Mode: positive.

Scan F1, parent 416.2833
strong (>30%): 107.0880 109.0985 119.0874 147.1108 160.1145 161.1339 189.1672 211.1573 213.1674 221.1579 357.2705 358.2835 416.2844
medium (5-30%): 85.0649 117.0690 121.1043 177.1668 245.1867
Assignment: By mass alone: 147.1108 C6H15N2O2+. RT = 6.3 min

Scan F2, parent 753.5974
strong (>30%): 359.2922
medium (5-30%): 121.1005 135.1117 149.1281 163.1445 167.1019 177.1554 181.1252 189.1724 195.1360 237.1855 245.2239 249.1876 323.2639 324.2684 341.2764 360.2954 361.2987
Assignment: By mass alone: 121.1005 C9H13+. RT = 7.3 min

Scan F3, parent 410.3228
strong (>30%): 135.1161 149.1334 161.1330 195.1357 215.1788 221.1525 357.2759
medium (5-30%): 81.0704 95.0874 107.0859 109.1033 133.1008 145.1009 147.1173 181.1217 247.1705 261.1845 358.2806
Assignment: [M+NH4]+ of C24H40O4; probably Deoxycholic acid, CC(CCC(=O)O)C1CCC2C3CCC4CC(O)CCC4(C)C3CC(O)C12C or a near isomer. Likely class: Steroids and steroid derivatives. RT = 6.3 min.
Chance of each structure for C24H40O4 [M+NH4]+: Deoxycholic acid, CC(CCC(=O)O)C1CCC2C3CCC4CC(O)CCC4(C)C3CC(O)C12C, p=0.40 | Hyodeoxycholic acid, CC(CCC(=O)O)C1CCC2C3CC(O)C4CC(O)CCC4(C)C3CCC12C, p=0.08 | ChenoDeoxyCholic acid, CC(CCC(=O)O)C1CCC2C3C(O)CC4CC(O)CCC4(C)C3CCC12C, p=0.08 | CC(CCC(=O)O)C1CCC2C3CCC4CC(O)CCC4(C)C3C(O)CC12C, p=0.04 | 11beta,12beta-Dihydroxy-5beta-cholan-24-oic Acid, CC(CCC(=O)O)C1CCC2C3CCC4CCCCC4(C)C3C(O)C(O)C12C, p=0.04 | none of these, p=0.36
Peaks: 357.2759 C24H37O2+ (loss of 2 H2O + NH3) | 221.1525 C14H21O2+ | 215.1788 C16H23+ | 195.1357 C12H19O2+ | 181.1217 C11H17O2+ | 161.1330 C12H17+ | 147.1173 C11H15+ | 145.1009 C11H13+ | 135.1161 C10H15+ | 133.1008 C10H13+ | 107.0859 C8H11+ | 81.0704 C6H9+

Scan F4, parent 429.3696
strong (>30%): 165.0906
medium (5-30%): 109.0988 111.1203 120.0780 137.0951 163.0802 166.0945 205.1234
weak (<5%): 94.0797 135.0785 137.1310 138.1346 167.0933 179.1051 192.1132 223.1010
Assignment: Best ion formula, uncertain: C29H49O2+. The call may need more than this one scan. RT = 7.7 min.
Chance of each structure for C29H48O2 [M+H]+: Cc1c(C)c2c(c(C)c1O)C=CC(C)(CCCC(C)CCCC(C)CCCC(C)C)O2, p=0.19 | none of these, p=0.81
Peaks: 179.1051 C11H15O2+ | 165.0906 C10H13O2+ | 137.0951 C9H13O+ | 135.0785 C9H11O+

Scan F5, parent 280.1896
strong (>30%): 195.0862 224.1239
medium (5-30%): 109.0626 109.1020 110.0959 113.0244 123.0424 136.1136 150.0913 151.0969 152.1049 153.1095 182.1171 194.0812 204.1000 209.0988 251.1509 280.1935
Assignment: Composition C16H26NO3+; not identified further. A better scan would help confirm this. Some main peaks are unassigned, so the spectrum may be mixed. RT = 6.7 min

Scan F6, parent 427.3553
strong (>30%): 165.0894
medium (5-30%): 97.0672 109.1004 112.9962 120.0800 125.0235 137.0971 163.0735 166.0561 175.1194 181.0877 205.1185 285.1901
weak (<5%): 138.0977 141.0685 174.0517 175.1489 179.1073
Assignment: Best ion formula, uncertain: C29H47O2+. RT = 7.6 min.
Peaks: 179.1073 C11H15O2+ | 165.0894 C10H13O2+ | 163.0735 C10H11O2+ | 141.0685 C11H9+ | 109.1004 C8H13+

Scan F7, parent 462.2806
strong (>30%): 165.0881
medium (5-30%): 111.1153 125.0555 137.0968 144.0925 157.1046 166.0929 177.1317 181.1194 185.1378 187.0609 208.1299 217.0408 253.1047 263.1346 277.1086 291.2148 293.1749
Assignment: By mass alone: 137.0968 C9H13O+, 111.1153 C8H15+. RT = 7.8 min

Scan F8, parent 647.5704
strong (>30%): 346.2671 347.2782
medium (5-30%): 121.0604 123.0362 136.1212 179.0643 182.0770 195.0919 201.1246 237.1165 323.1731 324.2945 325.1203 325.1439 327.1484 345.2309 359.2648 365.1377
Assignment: Best ion formula, uncertain: C40H75N2O4+. A better scan would help confirm this. RT = 7.5 min

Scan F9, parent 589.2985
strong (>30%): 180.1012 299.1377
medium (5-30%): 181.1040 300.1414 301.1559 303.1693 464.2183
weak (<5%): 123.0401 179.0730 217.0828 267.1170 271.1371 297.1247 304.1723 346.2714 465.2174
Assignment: [M+H]+ of C33H40N4O6; a weak lead is C=CC1=C(C)C(Cc2[nH]c(Cc3[nH]c(C=C4NC(=O)C(C)=C4CC)c(C)c3CCC(=O)O)c(CCC(=O)O)c2C)NC1=O or something close to it. Likely class: Tetrapyrroles and derivatives. RT = 7.5 min.
Peaks: 465.2174 C30H29N2O3+ | 303.1693 C17H23N2O3+ | 299.1377 C17H19N2O3+ | 297.1247 C22H17O+ | 180.1012 C10H14NO2+

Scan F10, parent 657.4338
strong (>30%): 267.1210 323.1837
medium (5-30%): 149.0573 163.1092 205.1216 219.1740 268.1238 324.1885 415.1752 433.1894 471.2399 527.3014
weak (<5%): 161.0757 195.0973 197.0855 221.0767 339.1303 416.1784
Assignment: Tentatively CC(C)(C)c1cc(CCC(=O)OCC(CO)(CO)COC(=O)CCc2cc(C(C)(C)C)c(O)c(C(C)(C)C)c2)cc(C(C)(C)C)c1O (C39H60O8, [M+H]+). Likely class: Benzene and substituted derivatives. RT = 8.4 min.
Chance of each structure for C39H60O8 [M+H]+: CC(C)(C)c1cc(CCC(=O)OCC(CO)(CO)COC(=O)CCc2cc(C(C)(C)C)c(O)c(C(C)(C)C)c2)cc(C(C)(C)C)c1O, p=0.62 | CC(C)(C)c1cc(CCC(=O)OCC(C)(COC(=O)CCc2cc(C(C)(C)C)c(O)c(C(C)(C)C)c2)C(O)O)cc(C(C)(C)C)c1O, p=0.07 | none of these, p=0.31
Peaks: 527.3014 C31H43O7+ | 415.1752 C23H27O7+ | 323.1837 C18H27O5+ | 267.1210 C14H19O5+ | 219.1740 C15H23O+ | 205.1216 C13H17O2+

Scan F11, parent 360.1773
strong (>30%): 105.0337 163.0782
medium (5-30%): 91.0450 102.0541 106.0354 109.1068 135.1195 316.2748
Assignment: Best ion formula, uncertain: C20H26NO5+. This ion alone may not settle the call. RT = 7.1 min.
Peaks: 105.0337 C7H5O+

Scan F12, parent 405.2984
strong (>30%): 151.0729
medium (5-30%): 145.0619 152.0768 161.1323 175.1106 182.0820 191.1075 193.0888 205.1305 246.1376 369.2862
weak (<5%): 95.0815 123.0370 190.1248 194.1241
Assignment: Composition C25H41O4+; not identified further. A better scan would help confirm this. Some main peaks are unassigned, so the spectrum may be mixed. RT = 8.0 min

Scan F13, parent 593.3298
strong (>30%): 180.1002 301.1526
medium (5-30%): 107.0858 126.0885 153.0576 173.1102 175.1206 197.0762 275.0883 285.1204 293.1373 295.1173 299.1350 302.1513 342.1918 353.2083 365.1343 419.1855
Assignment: Ion C33H45N4O6+, likely [M+H]+ of C33H44N4O6; structure open. Likely class: Tetrapyrroles and derivatives. RT = 7.1 min.
Chance of each structure for C33H44N4O6 [M+H]+: Urobilinogen, CCC1=C(C)C(Cc2[nH]c(Cc3[nH]c(CC4NC(=O)C(C)=C4CC)c(C)c3CCC(=O)O)c(CCC(=O)O)c2C)NC1=O, p=0.17 | C=CC1=C(C)C(Cc2[nH]c(Cc3[nH]c(CC4NC(=O)C(C)C4CC)c(C)c3CCC(=O)O)c(CCC(=O)O)c2C)NC1=O, p=0.04 | CCC1=C(C)C(Cc2[nH]c(Cc3[nH]c(CC4NC(=O)C(C)C4CC)c(C)c3CCC(=O)O)c(CCC(=O)O)c2C)=NC1=O, p=0.03 | none of these, p=0.76
Peaks: 419.1855 C26H27O5+ | 365.1343 C22H21O5+ | 302.1513 C21H20NO+ | 301.1526 C17H21N2O3+ | 197.0762 C5H13N2O6+ | 180.1002 C10H14NO2+ | 175.1206 C11H15N2+ | 107.0858 C8H11+

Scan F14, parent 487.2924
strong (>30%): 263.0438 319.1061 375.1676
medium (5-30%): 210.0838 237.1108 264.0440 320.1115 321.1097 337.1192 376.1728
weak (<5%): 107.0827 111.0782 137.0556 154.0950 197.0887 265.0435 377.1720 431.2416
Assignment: Tentatively CC(C)(C)c1cc2c(c(C(C)(C)C)c1)OP(=O)(O)Oc1c(cc(C(C)(C)C)cc1C(C)(C)C)C2 (C29H43O4P, [M+H]+). RT = 8.3 min.
Chance of each structure for C29H43O4P [M+H]+: CC(C)(C)c1cc2c(c(C(C)(C)C)c1)OP(=O)(O)Oc1c(cc(C(C)(C)C)cc1C(C)(C)C)C2, p=0.55 | none of these, p=0.45
Peaks: 375.1676 C21H28O4P+ | 319.1061 C17H20O4P+ | 263.0438 C13H12O4P+

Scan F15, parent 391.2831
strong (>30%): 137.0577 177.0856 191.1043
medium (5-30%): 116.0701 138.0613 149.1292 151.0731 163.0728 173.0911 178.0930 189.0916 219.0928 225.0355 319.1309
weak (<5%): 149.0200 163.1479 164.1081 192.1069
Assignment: Ion C24H39O4+, likely [M+H]+ of C24H38O4; structure open. A better scan would help confirm this. RT = 7.7 min.
Peaks: 191.1043 C12H15O2+ | 189.0916 C12H13O2+ | 163.1479 C12H19+ | 137.0577 C8H9O2+

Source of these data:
Organisms in the study include: Homo sapiens, Bacteria
Mass spectrometer: Orbitrap Fusion
Preparation in this study: Fecal samples; TMT MS3 quantitative proteomics on Orbitrap Fusion; metabolomics by LC-MS/MS on Bruker Maxis qTOF.
Title: UC Severity Multiomics MSV000082094
Tags: Ulcerative Colitis, Metaproteomics, Quantitative Proteomics
